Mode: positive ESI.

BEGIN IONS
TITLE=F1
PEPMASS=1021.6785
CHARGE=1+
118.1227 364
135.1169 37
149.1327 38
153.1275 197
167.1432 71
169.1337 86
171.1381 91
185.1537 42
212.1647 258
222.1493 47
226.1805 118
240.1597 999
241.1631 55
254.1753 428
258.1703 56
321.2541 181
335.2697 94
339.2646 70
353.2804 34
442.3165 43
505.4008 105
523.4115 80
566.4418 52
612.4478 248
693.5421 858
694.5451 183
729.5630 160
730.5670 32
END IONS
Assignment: Fragments: 693.5421 C40H73N2O7+, 240.1597 C13H22NO3+. Best ion formula, uncertain: C52H97N2O17+. Estimated probability 0.77. RT 8.4 min.

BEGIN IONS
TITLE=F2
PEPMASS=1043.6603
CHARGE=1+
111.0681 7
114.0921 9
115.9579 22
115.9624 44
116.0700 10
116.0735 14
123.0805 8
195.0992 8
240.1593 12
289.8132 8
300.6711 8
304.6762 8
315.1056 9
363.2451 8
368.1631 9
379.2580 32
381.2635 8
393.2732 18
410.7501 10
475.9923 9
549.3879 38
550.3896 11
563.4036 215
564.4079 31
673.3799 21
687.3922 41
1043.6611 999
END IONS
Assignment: Best ion formula, uncertain: C52H96N2NaO17+. Another ion of the same compound would help confirm this. RT 8.4 min.

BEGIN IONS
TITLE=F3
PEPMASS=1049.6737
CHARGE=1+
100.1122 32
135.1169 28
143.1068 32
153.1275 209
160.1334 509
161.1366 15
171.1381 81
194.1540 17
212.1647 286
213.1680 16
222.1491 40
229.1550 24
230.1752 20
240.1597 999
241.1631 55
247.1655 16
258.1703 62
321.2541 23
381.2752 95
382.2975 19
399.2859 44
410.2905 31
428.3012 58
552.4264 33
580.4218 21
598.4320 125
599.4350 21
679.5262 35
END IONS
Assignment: Peaks explained: 598.4320 C33H60NO8+, 381.2752 C21H37N2O4+, 240.1597 C13H22NO3+, 212.1647 C12H22NO2+, 160.1334 C8H18NO2+, 153.1275 C10H17O+. Tentatively CCCCCCCC(CC(=O)NC(CO)C(=O)NC(CO)CC(C)C)OC(=O)CC(CCCCCCC)OC(=O)CC(CCCCCCC)OC1OC(C)C(O)C(OC2OC(C)C(O)C(O)C2OC(C)=O)C1O or a related isomer (C53H96N2O18, [M+H]+). Estimated probability 0.52. RT 8.4 min.
Ranked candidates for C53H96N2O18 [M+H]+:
  10% CCCCCCCC(CC(=O)NC(CO)C(=O)NC(CO)CC(C)C)OC(=O)CC(CCCCCCC)OC(=O)CC(CCCCCCC)OC1OC(C)C(O)C(OC2OC(C)C(O)C(OC(C)=O)C2O)C1O
  6% CCCCCCCC(CC(=O)NC(CO)C(=O)NC(CO)CC(C)C)OC(=O)CC(CCCCCCC)OC(=O)CC(CCCCCCC)OC1OC(C)C(O)C(OC2OC(C)C(OC(C)=O)C(O)C2O)C1O
  3% CCCCCCCC(CC(=O)NC(CO)C(=O)NC(CO)CC(C)C)OC(=O)CC(CCCCCCC)OC(=O)CC(CCCCCCC)OC1OC(C)C(O)C(OC2OC(C)C(O)C(O)C2OC(C)=O)C1O
  81% something else

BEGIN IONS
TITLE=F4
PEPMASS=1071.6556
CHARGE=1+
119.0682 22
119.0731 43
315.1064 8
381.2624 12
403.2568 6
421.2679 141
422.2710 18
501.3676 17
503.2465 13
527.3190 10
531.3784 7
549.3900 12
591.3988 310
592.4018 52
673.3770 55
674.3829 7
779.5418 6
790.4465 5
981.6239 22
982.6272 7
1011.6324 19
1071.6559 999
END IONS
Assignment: Tentatively CCCCCCCC(CC(=O)NC(CO)C(=O)NC(CO)CC(C)C)OC(=O)CC(CCCCCCC)OC(=O)CC(CCCCCCC)OC1OC(C)C(O)C(OC2OC(C)C(O)C(O)C2OC(C)=O)C1O or a related isomer (C53H96N2O18, [M+Na]+). Class: Carboxylic acids and derivatives. A better scan would help confirm this. Estimated probability 0.52. RT 8.4 min.
Ranked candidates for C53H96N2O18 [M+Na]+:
  8% CCCCCCCC(CC(=O)NC(CO)C(=O)NC(CO)CC(C)C)OC(=O)CC(CCCCCCC)OC(=O)CC(CCCCCCC)OC1OC(C)C(O)C(OC2OC(C)C(O)C(OC(C)=O)C2O)C1O
  6% CCCCCCCC(CC(=O)NC(CO)C(=O)NC(CO)CC(C)C)OC(=O)CC(CCCCCCC)OC(=O)CC(CCCCCCC)OC1OC(C)C(O)C(OC2OC(C)C(OC(C)=O)C(O)C2O)C1O
  3% CCCCCCCC(CC(=O)NC(CO)C(=O)NC(CO)CC(C)C)OC(=O)CC(CCCCCCC)OC(=O)CC(CCCCCCC)OC1OC(C)C(O)C(OC2OC(C)C(O)C(O)C2OC(C)=O)C1O
  83% something else

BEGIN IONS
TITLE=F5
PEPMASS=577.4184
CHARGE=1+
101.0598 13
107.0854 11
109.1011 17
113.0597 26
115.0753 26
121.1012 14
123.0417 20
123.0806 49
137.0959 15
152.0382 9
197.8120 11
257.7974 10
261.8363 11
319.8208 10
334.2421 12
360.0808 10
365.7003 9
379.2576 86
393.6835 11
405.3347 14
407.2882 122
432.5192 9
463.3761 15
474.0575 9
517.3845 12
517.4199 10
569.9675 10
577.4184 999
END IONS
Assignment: Likely formula C31H58N2O6 ([M+Na]+, ion C31H58N2NaO6+). Another ion of the same compound would help confirm this. Estimated probability 0.89. RT 8.5 min.

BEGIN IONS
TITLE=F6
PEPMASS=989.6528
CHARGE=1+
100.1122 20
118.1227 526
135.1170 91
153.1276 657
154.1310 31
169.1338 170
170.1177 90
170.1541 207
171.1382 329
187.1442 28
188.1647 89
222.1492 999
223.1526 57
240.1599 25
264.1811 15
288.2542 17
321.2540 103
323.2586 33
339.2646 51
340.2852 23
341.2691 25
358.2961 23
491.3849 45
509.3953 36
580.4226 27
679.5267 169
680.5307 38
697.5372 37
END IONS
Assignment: Best ion formula, uncertain: C51H93N2O16+. Another ion of the same compound would help confirm this. Estimated probability 0.83. RT 8.5 min.

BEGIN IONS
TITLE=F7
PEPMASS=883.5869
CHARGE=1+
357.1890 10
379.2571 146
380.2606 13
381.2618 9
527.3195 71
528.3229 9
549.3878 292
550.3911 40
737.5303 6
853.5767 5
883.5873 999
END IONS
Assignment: Fragment formulas: 549.3878 C29H54N2NaO6+, 379.2571 C19H36N2NaO4+. Tentatively CCCCCCCC(CC(=O)NC(CO)C(=O)NC(CO)CC(C)C)OC(=O)CC(CCCCCCC)OC(=O)CC(CCCCCCC)OC1OC(C)C(O)C(O)C1O or a related isomer (C45H84N2O13, [M+Na]+). Estimated probability 0.51. RT 8.5 min.
Ranked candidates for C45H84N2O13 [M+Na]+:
  26% CCCCCCCC(CC(=O)NC(CO)C(=O)NC(CO)CC(C)C)OC(=O)CC(CCCCCCC)OC(=O)CC(CCCCCCC)OC1OC(C)C(O)C(O)C1O
  74% something else

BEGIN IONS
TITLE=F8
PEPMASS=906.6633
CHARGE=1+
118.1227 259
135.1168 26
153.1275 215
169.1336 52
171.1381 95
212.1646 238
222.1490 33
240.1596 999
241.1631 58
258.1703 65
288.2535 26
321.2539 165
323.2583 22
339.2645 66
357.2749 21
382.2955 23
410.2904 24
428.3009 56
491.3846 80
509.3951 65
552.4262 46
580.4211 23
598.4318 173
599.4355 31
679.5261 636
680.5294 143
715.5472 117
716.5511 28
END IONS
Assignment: By mass alone: 171.1381 C10H19O2+, 169.1336 C9H17N2O+, 153.1275 C10H17O+, 118.1227 C6H16NO+. RT 8.5 min.

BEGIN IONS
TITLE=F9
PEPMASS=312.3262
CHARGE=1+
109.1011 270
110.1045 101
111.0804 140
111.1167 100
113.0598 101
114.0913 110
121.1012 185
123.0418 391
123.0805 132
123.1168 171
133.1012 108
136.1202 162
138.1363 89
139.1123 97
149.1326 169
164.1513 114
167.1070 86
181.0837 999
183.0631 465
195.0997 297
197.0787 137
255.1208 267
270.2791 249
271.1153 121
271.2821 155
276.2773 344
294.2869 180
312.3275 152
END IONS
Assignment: Losses from the precursor: C3H6 to 270.2791. By mass alone: 114.0913 C6H12NO+, 111.1167 C8H15+, 111.0804 C7H11O+, 109.1011 C8H13+. RT 8.6 min.

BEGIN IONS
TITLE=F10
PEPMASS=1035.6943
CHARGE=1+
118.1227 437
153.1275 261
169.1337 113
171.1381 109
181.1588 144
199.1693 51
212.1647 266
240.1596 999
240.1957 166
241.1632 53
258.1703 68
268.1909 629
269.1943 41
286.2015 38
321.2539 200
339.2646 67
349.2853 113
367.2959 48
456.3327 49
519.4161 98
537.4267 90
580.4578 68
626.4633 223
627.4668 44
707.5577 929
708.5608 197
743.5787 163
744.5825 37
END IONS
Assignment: Fragments: 707.5577 C41H75N2O7+, 268.1909 C15H26NO3+, 240.1596 C13H22NO3+, 212.1647 C12H22NO2+, 153.1275 C10H17O+, 118.1227 C6H16NO+. Likely formula C53H98N2O17 ([M+H]+, ion C53H99N2O17+). Estimated probability 0.72. RT 8.6 min.

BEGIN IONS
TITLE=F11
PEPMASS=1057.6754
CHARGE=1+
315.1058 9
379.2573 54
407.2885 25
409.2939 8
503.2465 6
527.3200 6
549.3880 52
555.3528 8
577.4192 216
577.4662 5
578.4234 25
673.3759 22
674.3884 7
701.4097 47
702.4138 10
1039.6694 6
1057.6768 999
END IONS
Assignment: Best ion formula, uncertain: C53H98N2NaO17+. Another ion of the same compound would help confirm this. RT 8.6 min.

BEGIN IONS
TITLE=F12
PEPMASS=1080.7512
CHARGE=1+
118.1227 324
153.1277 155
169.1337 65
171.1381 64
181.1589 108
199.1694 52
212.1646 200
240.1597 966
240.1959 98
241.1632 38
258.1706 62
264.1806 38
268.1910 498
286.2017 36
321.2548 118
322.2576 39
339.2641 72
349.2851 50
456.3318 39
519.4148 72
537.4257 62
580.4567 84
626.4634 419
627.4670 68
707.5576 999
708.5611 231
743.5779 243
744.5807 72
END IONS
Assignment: By mass alone: 171.1381 C10H19O2+, 169.1337 C9H17N2O+, 153.1277 C10H17O+, 118.1227 C6H16NO+. RT 8.6 min.

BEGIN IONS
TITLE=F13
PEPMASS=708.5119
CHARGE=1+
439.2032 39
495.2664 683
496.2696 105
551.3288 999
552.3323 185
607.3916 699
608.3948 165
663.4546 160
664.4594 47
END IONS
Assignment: Candidate ion formulas, none certain: C44H71NO4P+ 0.13. Losses from the precursor: C2H7N to 663.4546. RT 8.6 min.

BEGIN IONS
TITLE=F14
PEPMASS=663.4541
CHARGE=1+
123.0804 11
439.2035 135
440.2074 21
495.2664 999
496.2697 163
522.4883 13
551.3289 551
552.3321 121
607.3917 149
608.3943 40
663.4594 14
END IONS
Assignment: Peaks explained: 551.3289 C34H48O4P+, 495.2664 C30H40O4P+. Likely Tris(2,4-di-tert-butylphenyl)phosphate, CC(C)(C)c1ccc(OP(=O)(Oc2ccc(C(C)(C)C)cc2C(C)(C)C)Oc2ccc(C(C)(C)C)cc2C(C)(C)C)c(C(C)(C)C)c1 (C42H63O4P, [M+H]+). Class: Organic phosphoric acids and derivatives. Estimated probability 0.83. RT 8.6 min.
Ranked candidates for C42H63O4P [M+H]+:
  83% Tris(2,4-di-tert-butylphenyl)phosphate, CC(C)(C)c1ccc(OP(=O)(Oc2ccc(C(C)(C)C)cc2C(C)(C)C)Oc2ccc(C(C)(C)C)cc2C(C)(C)C)c(C(C)(C)C)c1
  17% something else

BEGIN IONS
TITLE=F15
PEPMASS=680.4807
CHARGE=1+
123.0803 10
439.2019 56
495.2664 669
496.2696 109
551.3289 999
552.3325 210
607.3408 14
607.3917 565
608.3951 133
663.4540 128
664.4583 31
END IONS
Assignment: Peaks explained: 607.3917 C38H56O4P+, 551.3289 C34H48O4P+, 495.2664 C30H40O4P+. Likely Tris(2,4-di-tert-butylphenyl)phosphate, CC(C)(C)c1ccc(OP(=O)(Oc2ccc(C(C)(C)C)cc2C(C)(C)C)Oc2ccc(C(C)(C)C)cc2C(C)(C)C)c(C(C)(C)C)c1 (C42H63O4P, [M+NH4]+). Class: Organic phosphoric acids and derivatives. Estimated probability 0.80. RT 8.6 min.
Ranked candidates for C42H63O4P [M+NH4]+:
  80% Tris(2,4-di-tert-butylphenyl)phosphate, CC(C)(C)c1ccc(OP(=O)(Oc2ccc(C(C)(C)C)cc2C(C)(C)C)Oc2ccc(C(C)(C)C)cc2C(C)(C)C)c(C(C)(C)C)c1
  20% something else

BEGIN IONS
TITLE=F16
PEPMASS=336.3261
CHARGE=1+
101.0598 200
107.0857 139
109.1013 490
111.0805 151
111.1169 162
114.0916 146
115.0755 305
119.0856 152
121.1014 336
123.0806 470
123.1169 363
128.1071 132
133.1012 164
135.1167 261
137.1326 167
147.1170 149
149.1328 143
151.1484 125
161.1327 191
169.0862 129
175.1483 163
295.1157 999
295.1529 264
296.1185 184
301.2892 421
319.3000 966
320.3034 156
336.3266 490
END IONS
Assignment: Fragment formulas: 319.3000 C22H39O+, 301.2892 C22H37+, 123.0806 C8H11O+, 109.1013 C8H13+. Ion formula C22H42NO+; adduct and structure open. Estimated probability 0.96. RT 8.7 min.

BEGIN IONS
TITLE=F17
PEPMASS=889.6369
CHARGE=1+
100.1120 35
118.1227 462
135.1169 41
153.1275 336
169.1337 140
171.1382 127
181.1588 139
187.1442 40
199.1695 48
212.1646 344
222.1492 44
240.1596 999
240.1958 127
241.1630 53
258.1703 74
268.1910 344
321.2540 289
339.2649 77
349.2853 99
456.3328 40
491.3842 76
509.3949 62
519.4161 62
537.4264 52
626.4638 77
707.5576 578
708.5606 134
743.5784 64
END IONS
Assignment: Fragments: 707.5576 C41H75N2O7+, 268.1910 C15H26NO3+, 240.1596 C13H22NO3+, 118.1227 C6H16NO+. Likely formula C47H88N2O13 ([M+H]+, ion C47H89N2O13+). Estimated probability 0.79. RT 8.8 min.

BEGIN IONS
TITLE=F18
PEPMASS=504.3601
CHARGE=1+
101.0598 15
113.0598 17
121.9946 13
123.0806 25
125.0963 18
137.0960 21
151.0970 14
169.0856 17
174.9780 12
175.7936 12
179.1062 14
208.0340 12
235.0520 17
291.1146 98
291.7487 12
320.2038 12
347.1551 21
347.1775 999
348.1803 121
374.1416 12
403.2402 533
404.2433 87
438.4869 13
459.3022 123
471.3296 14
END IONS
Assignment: Candidate ion formulas, none certain: C30H51NO3P+ 0.13. Losses from the precursor: C2H7N to 459.3022. RT 8.8 min.

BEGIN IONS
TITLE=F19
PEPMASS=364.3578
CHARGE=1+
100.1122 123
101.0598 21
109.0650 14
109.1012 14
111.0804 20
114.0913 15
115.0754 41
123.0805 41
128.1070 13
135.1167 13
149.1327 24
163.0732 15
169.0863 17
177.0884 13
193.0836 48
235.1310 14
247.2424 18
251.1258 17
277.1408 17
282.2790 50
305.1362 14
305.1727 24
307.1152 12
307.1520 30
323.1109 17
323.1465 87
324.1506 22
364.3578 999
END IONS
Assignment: Main product ions: 282.2790 C18H36NO+, 123.0805 C8H11O+, 100.1122 C6H14N+. Likely formula C24H45NO ([M+H]+, ion C24H46NO+). RT 8.8 min.

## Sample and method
Organism: Variovorax sp. YR634
Acquired on: Q Exactive
Preparation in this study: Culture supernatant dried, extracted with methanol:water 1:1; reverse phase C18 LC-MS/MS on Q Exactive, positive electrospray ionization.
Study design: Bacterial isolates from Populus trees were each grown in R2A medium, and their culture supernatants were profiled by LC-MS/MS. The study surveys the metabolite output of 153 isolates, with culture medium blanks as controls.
Strain: Variovorax sp. YR634
Extract: methanol-water (1:1)
Medium: R2A
Method: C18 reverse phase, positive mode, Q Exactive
Material: culture supernatant
Dataset: Populus trees 153 microbial isolates
Tags: Populus tree, Plant-microbiome
